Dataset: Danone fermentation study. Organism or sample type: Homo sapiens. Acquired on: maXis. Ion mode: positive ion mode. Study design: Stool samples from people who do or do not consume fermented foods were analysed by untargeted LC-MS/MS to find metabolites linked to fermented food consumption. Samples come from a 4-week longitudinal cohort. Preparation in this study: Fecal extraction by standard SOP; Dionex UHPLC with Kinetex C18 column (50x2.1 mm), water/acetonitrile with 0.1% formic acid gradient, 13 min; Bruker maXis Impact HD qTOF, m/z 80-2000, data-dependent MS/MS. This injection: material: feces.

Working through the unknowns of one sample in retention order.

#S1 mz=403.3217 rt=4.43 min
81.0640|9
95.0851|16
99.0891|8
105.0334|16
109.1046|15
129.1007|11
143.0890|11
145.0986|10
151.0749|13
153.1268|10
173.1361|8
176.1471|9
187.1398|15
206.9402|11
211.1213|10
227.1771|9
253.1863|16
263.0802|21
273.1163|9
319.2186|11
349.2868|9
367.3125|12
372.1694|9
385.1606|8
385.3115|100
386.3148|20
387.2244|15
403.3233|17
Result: Neutral losses: H2O to 385.3115. Low-mass fragments fit 95.0851 C7H11+. Ranked ion formulas (unconfirmed): C26H43O3+ (23% of fragment height). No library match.

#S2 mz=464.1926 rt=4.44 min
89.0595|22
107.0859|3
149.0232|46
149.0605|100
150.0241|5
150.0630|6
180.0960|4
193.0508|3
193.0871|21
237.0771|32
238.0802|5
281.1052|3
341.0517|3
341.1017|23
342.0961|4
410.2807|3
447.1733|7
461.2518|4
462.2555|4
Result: Likely formula C23H26O9 ([M+NH4]+, ion C23H30NO9+). Class: Benzene and substituted derivatives. A better scan would help confirm this. Confidence 0.90.

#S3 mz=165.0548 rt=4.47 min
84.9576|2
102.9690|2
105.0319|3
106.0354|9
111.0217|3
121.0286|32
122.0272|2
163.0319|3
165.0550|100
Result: Composition C9H9O3+; not identified further. A better scan would help confirm this. Confidence 0.98.
